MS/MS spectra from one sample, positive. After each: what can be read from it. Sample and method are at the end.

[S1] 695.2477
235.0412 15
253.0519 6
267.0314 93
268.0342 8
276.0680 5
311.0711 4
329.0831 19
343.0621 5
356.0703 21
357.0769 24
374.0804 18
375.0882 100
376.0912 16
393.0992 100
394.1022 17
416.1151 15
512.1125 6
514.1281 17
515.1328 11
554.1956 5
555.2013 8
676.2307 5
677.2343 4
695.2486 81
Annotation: Candidate ion formulas, none certain: C39H36N4NaO7+ (score 0.10, explains 100%). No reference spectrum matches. Eluted at 4.5 min.

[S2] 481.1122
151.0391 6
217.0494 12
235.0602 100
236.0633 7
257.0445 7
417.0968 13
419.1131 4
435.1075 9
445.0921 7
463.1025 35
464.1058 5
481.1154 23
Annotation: Likely formula C25H20O10 ([M+H]+, ion C25H21O10+). Confidence 0.76. Eluted at 4.7 min.
Annotated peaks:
  151.0391 = C8H7O3+
  217.0494 = C12H9O4+
  235.0602 = C12H11O5+
  257.0445 = C14H9O5+
  417.0968 = C24H17O7+ loss of CH2O2 + H2O
  419.1131 = C24H19O7+ loss of CH2O3
  435.1075 = C24H19O8+ loss of CH2O2
  445.0921 = C25H17O8+ loss of 2 H2O
  463.1025 = C25H19O9+ loss of H2O
  481.1154 = C25H21O10+ (precursor)

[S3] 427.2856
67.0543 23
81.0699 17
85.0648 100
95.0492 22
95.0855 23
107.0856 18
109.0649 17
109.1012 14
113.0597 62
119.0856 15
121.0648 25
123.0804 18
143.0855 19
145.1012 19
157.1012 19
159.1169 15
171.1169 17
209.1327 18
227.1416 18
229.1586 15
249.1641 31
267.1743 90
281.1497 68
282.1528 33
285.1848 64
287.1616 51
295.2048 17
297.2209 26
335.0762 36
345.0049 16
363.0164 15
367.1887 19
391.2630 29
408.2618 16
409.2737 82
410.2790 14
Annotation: Fragments with one fitting formula: 171.1169 C13H15+, 159.1169 C12H15+, 157.1012 C12H13+, 145.1012 C11H13+, 143.0855 C11H11+, 123.0804 C8H11O+, 121.0648 C8H9O+, 119.0856 C9H11+, 113.0597 C6H9O2+, 109.1012 C8H13+, 109.0649 C7H9O+, 107.0856 C8H11+, 95.0855 C7H11+, 95.0492 C6H7O+, 85.0648 C5H9O+, 81.0699 C6H9+, 67.0543 C5H7+. No confident formula. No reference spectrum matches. Eluted at 4.3 min.

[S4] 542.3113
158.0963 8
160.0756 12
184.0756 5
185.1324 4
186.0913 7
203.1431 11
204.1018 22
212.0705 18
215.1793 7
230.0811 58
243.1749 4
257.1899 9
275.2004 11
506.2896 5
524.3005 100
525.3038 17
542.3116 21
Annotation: Ion formula probably C31H44NO7+. Confidence 0.79. Eluted at 4.8 min.
Annotated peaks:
  158.0963 = C11H12N+
  160.0756 = C10H10NO+
  184.0756 = C12H10NO+
  185.1324 = C14H17+
  186.0913 = C12H12NO+
  203.1431 = C14H19O+
  204.1018 = C12H14NO2+
  212.0705 = C13H10NO2+
  215.1793 = C16H23+
  230.0811 = C13H12NO3+
  243.1749 = C17H23O+
  257.1899 = C18H25O+
  275.2004 = C18H27O2+
  506.2896 = C31H40NO5+ loss of 2 H2O
  524.3005 = C31H42NO6+ loss of H2O
  542.3116 = C31H44NO7+ (precursor)

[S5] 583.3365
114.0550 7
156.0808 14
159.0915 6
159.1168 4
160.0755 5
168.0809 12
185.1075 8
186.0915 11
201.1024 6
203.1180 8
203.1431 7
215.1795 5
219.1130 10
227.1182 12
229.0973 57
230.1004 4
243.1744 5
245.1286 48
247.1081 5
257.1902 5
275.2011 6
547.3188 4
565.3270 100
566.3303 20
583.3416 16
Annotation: Neutral losses: H2O to 565.3270. Candidate ion formulas, none certain: C33H47N2O7+ (score 0.55, explains 94%); C27H48N6O6P+ (score 0.10, explains 94%). Assuming C33H47N2O7+: assigned ions: 565.3270 C33H45N2O6+, 275.2011 C18H27O2+, 257.1902 C18H25O+, 247.1081 C13H15N2O3+, 245.1286 C14H17N2O2+, 243.1744 C17H23O+, 229.0973 C13H13N2O2+, 227.1182 C14H15N2O+, 219.1130 C12H15N2O2+, 215.1795 C16H23+, 203.1431 C14H19O+, 203.1180 C12H15N2O+, 201.1024 C12H13N2O+, 186.0915 C12H12NO+, 185.1075 C12H13N2+, 168.0809 C12H10N+, 160.0755 C10H10NO+, 159.1168 C12H15+, 159.0915 C10H11N2+, 156.0808 C11H10N+, 114.0550 C5H8NO2+. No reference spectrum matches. Eluted at 4.6 min.

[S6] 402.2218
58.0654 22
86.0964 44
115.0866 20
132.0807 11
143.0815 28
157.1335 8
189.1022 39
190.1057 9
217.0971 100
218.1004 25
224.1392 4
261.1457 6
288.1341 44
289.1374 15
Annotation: Ion formula probably C21H29N4O4+. What was isolated is the M+1 isotope of that ion. Confidence 0.56. Eluted at 4.3 min.

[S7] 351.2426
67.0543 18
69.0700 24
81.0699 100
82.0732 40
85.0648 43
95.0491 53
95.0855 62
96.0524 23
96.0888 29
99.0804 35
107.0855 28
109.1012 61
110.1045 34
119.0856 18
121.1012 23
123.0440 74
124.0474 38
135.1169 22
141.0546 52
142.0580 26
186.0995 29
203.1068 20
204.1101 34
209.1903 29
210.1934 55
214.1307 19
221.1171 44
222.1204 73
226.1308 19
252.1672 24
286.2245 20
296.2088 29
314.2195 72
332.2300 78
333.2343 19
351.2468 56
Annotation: Fragments with one fitting formula: 141.0546 C7H9O3+, 135.1169 C10H15+, 123.0440 C7H7O2+, 119.0856 C9H11+, 109.1012 C8H13+, 107.0855 C8H11+, 99.0804 C6H11O+, 95.0855 C7H11+, 95.0491 C6H7O+, 85.0648 C5H9O+, 81.0699 C6H9+, 69.0700 C5H9+, 67.0543 C5H7+. No confident formula. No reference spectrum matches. Eluted at 4.8 min.

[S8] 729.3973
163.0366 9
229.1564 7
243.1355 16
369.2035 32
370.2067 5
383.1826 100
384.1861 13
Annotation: Ion formula probably C42H58NaO9+. Another ion of the same compound would help confirm this. Confidence 0.82. Eluted at 4.7 min.
Annotated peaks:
  163.0366 = C7H8NaO3+
  229.1564 = C14H22NaO+
  243.1355 = C14H20NaO2+
  369.2035 = C21H30NaO4+
  383.1826 = C21H28NaO5+

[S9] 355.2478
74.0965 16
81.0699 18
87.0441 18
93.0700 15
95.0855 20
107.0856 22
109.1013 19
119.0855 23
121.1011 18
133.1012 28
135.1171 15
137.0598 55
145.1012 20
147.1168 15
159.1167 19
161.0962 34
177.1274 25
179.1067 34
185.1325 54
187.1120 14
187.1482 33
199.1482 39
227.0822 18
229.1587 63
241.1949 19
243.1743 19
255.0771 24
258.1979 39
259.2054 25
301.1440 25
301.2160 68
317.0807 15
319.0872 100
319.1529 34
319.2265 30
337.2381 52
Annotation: Likely formula C20H34O5 ([M+H]+, ion C20H35O5+). Confidence 0.91. Eluted at 4.3 min.
Annotated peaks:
  81.0699 = C6H9+
  87.0441 = C4H7O2+
  93.0700 = C7H9+
  95.0855 = C7H11+
  107.0856 = C8H11+
  109.1013 = C8H13+
  119.0855 = C9H11+
  133.1012 = C10H13+
  135.1171 = C10H15+
  137.0598 = C8H9O2+
  145.1012 = C11H13+
  147.1168 = C11H15+
  159.1167 = C12H15+
  161.0962 = C11H13O+
  177.1274 = C12H17O+
  179.1067 = C11H15O2+
  185.1325 = C14H17+
  187.1120 = C13H15O+
  187.1482 = C14H19+
  241.1949 = C18H25+
  243.1743 = C17H23O+
  258.1979 = C18H26O+•
  259.2054 = C18H27O+ loss of C2H8O4
  301.2160 = C20H29O2+ loss of 3 H2O
  319.2265 = C20H31O3+ loss of 2 H2O
  337.2381 = C20H33O4+ loss of H2O

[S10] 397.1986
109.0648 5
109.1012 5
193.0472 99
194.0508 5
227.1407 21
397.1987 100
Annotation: Likely formula C22H30O5 ([M+Na]+, ion C22H30NaO5+). Confidence 0.84. Eluted at 4.8 min.
Annotated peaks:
  109.0648 = C7H9O+
  109.1012 = C8H13+
  193.0472 = C8H10NaO4+
  227.1407 = C14H20NaO+
  397.1987 = C22H30NaO5+ (precursor)

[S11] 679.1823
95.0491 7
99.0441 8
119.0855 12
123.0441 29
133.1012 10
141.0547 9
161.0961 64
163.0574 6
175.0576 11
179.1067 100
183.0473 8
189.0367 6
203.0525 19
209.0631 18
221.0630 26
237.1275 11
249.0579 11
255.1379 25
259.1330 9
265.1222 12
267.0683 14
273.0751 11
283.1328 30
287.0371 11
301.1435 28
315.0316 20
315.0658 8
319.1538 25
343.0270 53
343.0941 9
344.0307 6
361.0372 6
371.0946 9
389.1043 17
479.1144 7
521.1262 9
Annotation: Fragments with one fitting formula: 141.0547 C7H9O3+, 133.1012 C10H13+, 123.0441 C7H7O2+, 119.0855 C9H11+, 99.0441 C5H7O2+, 95.0491 C6H7O+. No confident formula. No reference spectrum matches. Eluted at 4.4 min.

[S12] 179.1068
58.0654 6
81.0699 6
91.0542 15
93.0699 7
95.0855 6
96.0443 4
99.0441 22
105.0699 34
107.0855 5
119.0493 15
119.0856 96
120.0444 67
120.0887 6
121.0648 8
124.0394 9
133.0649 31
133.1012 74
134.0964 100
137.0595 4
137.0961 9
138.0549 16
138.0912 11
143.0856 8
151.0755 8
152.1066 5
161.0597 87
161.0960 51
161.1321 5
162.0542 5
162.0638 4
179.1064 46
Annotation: Likely formula C11H14O2 ([M+H]+, ion C11H15O2+). Confidence 0.88. Eluted at 4.6 min.
Annotated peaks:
  81.0699 = C6H9+ loss of C5H6O2
  91.0542 = C7H7+ loss of C4H8O2
  93.0699 = C7H9+ loss of C4H6O2
  95.0855 = C7H11+ loss of C4H4O2
  99.0441 = C5H7O2+ loss of C6H8
  105.0699 = C8H9+ loss of C3H6O2
  107.0855 = C8H11+ loss of C3H4O2
  119.0493 = C8H7O+ loss of C3H8O
  119.0856 = C9H11+ loss of C2H4O2
  121.0648 = C8H9O+ loss of C3H6O
  133.0649 = C9H9O+ loss of C2H6O
  133.1012 = C10H13+ loss of CH2O2
  137.0595 = C8H9O2+ loss of C3H6
  137.0961 = C9H13O+ loss of C2H2O
  143.0856 = C11H11+ loss of 2 H2O
  151.0755 = C9H11O2+ loss of C2H4
  161.0960 = C11H13O+ loss of H2O
  179.1064 = C11H15O2+ (precursor)

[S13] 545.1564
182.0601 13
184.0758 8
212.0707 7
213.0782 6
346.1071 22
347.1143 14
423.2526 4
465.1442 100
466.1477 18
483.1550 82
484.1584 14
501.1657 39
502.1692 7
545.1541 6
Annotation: Neutral losses: CO2 to 501.1657. Candidate ion formulas, none certain: C30H29N2O4S2+ (score 0.08, explains 89%). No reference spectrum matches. Eluted at 4.4 min.

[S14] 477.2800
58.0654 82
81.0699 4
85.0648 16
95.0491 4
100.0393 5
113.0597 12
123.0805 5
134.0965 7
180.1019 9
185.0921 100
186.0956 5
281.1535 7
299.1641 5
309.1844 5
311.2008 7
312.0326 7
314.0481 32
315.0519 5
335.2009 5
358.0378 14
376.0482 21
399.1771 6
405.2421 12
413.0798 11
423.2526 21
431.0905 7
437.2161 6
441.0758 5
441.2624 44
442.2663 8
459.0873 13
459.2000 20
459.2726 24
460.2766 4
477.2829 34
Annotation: Fragments with one fitting formula: 134.0965 C9H12N+, 123.0805 C8H11O+, 113.0597 C6H9O2+, 100.0393 C4H6NO2+, 85.0648 C5H9O+, 58.0654 C3H8N+. No confident formula. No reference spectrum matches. Eluted at 4.4 min.

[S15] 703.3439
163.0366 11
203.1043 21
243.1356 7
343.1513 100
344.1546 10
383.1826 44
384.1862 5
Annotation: Candidate ion formulas, none certain: C39H52NaO10+ (score 0.39, explains 97%). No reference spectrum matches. Eluted at 4.7 min.

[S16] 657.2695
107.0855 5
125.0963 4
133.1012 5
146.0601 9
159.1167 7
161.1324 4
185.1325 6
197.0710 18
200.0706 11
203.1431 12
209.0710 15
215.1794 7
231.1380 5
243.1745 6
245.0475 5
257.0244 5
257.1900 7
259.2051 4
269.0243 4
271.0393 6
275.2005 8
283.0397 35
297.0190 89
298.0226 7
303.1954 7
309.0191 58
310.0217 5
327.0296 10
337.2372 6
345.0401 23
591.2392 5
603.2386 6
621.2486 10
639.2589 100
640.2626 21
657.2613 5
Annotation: Neutral losses: H2O to 639.2589, 2 H2O to 621.2486. Fragments with one fitting formula: 159.1167 C12H15+, 133.1012 C10H13+. No confident formula. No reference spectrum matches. Eluted at 4.5 min.

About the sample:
Sample origin: Alternaria
Mass spectrometer: Q Exactive
Extract: ethyl acetate
Method: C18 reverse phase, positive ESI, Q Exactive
Material: fungal culture extract
Time: 3 weeks
Project: Chemical and Genetic Fungal Diversity
